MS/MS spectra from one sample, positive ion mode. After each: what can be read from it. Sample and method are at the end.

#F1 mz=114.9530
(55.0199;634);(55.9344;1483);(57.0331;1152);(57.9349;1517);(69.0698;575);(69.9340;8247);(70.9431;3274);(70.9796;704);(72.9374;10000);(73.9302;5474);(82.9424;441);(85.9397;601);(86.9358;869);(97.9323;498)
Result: Reads as inorganic or metal-containing ion. (p = 0.80).

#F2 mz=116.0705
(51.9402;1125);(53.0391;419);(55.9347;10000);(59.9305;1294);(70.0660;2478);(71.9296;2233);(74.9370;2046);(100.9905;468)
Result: The ion is C5H10NO2+. Some main peaks are unassigned, so the spectrum may be mixed.

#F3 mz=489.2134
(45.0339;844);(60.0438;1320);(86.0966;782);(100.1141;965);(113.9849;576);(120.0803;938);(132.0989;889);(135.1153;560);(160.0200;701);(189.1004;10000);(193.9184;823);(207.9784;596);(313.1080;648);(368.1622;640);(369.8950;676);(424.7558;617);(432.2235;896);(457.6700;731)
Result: Fragments with one fitting formula: 120.0803 C8H10N+, 86.0966 C5H12N+, 60.0438 C2H6NO+, 45.0339 C2H5O+.

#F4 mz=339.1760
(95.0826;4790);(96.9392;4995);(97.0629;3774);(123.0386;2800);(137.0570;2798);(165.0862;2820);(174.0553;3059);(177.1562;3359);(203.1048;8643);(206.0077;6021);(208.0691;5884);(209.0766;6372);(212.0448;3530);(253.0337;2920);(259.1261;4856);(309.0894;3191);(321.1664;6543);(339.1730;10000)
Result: Neutral losses: H2O to 321.1664.

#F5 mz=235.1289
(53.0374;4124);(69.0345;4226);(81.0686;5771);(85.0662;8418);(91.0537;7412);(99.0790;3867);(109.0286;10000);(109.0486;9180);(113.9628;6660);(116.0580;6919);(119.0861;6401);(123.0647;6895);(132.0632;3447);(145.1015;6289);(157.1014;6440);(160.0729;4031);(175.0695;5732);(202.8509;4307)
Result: Fragments with one fitting formula: 119.0861 C9H11+, 109.0486 C3H9O4+, 69.0345 C4H5O+.

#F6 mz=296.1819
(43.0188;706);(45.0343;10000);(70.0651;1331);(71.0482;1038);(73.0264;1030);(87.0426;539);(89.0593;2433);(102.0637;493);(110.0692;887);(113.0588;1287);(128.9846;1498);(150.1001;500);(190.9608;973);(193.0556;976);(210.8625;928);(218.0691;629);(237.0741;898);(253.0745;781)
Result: Fragments with one fitting formula: 89.0593 C4H9O2+, 70.0651 C4H8N+, 45.0343 C2H5O+, 43.0188 C2H3O+.

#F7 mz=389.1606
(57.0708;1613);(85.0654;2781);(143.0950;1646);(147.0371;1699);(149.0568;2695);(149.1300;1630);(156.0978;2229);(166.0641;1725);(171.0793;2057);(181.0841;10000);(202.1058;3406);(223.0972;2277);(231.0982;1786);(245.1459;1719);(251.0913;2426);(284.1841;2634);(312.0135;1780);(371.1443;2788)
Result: Fragments with one fitting formula: 85.0654 C5H9O+, 57.0708 C4H9+.

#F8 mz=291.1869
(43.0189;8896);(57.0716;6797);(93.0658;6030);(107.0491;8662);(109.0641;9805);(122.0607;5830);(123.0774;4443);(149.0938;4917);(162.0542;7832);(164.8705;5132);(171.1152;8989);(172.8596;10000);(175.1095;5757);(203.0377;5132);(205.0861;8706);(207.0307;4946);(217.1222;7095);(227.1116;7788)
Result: Fragments with one fitting formula: 43.0189 C2H3O+.

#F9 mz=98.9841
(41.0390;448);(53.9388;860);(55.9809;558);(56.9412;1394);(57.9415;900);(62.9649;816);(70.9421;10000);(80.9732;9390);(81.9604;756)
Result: Reads as inorganic or metal-containing ion. (p = 0.80).

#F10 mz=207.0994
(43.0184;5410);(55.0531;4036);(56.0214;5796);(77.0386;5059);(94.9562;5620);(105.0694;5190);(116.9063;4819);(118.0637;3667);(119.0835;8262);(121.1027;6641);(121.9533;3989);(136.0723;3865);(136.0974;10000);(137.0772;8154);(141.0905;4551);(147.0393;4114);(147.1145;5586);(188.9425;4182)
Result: Ion formula probably C10H16NaO3+. The call may need more than this one scan. Some main peaks are unassigned, so the spectrum may be mixed.

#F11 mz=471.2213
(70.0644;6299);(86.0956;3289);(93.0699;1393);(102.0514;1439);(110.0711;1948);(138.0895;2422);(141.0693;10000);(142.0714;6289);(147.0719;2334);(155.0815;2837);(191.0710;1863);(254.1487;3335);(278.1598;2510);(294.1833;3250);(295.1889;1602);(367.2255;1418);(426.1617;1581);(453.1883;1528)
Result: Neutral losses: C2H7N to 426.1617. Fragments with one fitting formula: 141.0693 C11H9+, 93.0699 C7H9+, 86.0956 C5H12N+, 70.0644 C4H8N+.

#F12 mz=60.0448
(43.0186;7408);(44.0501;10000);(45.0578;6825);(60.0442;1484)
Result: The ion is C2H6NO+.

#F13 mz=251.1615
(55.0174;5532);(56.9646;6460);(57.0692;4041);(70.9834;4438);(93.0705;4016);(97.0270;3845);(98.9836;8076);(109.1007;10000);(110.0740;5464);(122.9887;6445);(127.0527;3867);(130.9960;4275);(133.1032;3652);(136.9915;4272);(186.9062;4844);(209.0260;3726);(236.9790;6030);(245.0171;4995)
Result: Fragments with one fitting formula: 109.1007 C8H13+, 57.0692 C4H9+, 55.0174 C3H3O+.

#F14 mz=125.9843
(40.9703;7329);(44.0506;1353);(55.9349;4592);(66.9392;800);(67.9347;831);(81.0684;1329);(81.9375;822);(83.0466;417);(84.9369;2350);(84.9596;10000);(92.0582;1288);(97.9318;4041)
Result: Reads as inorganic or metal-containing ion. (p = 0.80).

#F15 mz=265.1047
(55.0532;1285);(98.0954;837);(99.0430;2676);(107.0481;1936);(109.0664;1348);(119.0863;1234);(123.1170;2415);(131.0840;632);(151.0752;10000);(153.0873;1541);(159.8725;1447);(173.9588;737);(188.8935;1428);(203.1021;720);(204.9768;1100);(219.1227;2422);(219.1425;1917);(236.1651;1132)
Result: Fragments with one fitting formula: 123.1170 C9H15+, 119.0863 C9H11+, 98.0954 C6H12N+, 55.0532 C4H7+.

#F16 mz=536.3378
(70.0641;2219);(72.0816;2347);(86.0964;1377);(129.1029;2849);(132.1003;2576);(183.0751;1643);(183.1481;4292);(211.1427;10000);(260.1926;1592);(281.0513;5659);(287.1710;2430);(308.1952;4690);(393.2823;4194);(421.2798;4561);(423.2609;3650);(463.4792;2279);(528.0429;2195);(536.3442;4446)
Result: Fragments with one fitting formula: 129.1029 C6H13N2O+, 86.0964 C5H12N+, 72.0816 C4H10N+, 70.0641 C4H8N+.

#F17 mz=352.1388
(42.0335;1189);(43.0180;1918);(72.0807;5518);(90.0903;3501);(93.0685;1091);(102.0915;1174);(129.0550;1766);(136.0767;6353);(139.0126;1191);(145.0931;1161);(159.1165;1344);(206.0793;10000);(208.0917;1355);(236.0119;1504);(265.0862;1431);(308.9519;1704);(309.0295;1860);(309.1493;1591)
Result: Neutral losses: C6H10O4 to 206.0793. Fragments with one fitting formula: 159.1165 C12H15+, 139.0126 C5H3N2O3+, 136.0767 C8H10NO+, 129.0550 C6H9O3+, 90.0903 C4H12NO+, 72.0807 C4H10N+, 43.0180 C2H3O+, 42.0335 C2H4N+.

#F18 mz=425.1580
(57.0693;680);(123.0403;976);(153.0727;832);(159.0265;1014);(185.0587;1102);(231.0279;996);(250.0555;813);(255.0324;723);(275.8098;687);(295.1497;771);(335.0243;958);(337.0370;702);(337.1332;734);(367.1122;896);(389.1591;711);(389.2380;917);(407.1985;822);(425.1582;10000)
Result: Ion formula probably C22H26NaO7+.

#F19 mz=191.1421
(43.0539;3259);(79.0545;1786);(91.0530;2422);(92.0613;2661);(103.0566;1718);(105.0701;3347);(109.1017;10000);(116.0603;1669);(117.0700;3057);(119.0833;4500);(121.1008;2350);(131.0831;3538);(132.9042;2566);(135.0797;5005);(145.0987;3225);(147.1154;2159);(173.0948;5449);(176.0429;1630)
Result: Ion formula probably C13H19O+. (p = 0.85).
Annotated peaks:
  135.0797 C9H11O+
  121.1008 C9H13+
  117.0700 C9H9+
  109.1017 C8H13+
  105.0701 C8H9+
  92.0613 C7H8+•
  91.0530 C7H7+
  79.0545 C6H7+
  43.0539 C3H7+
Structure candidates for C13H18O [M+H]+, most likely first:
  4-[(E)-but-2-enylidene]-3,5,5-trimethylcyclohex-2-en-1-one, CC=CC=C1C(C)=CC(=O)CC1(C)C 9%
  1,4,4,7a-tetramethyl-1,4,5,7a-tetrahydro-2H-inden-2-one, CC1C(=O)C=C2C(C)(C)CC=CC21C 4%
  Megastigmatrienone, C=CC=CC1C(C)=CC(=O)CC1(C)C 4%
  none of these 83%

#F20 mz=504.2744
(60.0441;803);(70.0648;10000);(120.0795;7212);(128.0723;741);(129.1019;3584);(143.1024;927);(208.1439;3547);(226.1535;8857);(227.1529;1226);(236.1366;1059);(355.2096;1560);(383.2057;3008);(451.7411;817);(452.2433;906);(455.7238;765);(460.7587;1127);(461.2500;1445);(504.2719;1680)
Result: Fragments with one fitting formula: 70.0648 C4H8N+, 60.0441 C2H6NO+.

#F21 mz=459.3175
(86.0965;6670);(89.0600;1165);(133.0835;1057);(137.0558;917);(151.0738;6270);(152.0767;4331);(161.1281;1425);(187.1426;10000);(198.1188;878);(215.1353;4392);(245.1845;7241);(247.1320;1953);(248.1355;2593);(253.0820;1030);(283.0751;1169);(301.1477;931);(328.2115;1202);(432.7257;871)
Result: Ion formula probably C22H43N4O6+. (p = 0.57).
Annotated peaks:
  328.2115 C17H30NO5+
  247.1320 C15H19O3+
  245.1845 C12H25N2O3+
  187.1426 C9H19N2O2+
  161.1281 C7H17N2O2+
  151.0738 C7H9N3O+•
  137.0558 C3H9N2O4+
  86.0965 C5H12N+

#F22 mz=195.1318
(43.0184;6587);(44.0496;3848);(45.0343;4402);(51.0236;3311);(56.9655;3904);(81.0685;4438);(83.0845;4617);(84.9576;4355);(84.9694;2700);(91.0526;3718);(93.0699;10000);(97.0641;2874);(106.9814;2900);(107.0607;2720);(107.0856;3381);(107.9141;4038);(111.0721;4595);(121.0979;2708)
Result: No confident match or formula.

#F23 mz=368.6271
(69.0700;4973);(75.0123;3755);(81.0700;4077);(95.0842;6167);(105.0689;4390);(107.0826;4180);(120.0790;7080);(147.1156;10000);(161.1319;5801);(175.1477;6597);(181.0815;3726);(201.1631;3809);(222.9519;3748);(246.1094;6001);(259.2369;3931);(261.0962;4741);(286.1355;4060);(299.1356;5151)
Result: Fragments with one fitting formula: 161.1319 C12H17+, 81.0700 C6H9+, 69.0700 C5H9+.

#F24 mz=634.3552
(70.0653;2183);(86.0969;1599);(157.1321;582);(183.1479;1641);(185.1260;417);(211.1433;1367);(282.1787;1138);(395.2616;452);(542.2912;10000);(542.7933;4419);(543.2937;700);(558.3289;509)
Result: Fragments with one fitting formula: 86.0969 C5H12N+, 70.0653 C4H8N+.

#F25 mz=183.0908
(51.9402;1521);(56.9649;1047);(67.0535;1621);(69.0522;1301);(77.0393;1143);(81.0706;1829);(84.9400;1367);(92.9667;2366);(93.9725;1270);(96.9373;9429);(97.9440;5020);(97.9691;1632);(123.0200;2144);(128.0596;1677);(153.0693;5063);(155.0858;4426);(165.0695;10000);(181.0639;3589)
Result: Fragments with one fitting formula: 155.0858 C12H11+, 81.0706 C6H9+, 77.0393 C6H5+.

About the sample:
Sample origin: Homo sapiens
Instrument: 6545 Q-TOF LC/MS
Project: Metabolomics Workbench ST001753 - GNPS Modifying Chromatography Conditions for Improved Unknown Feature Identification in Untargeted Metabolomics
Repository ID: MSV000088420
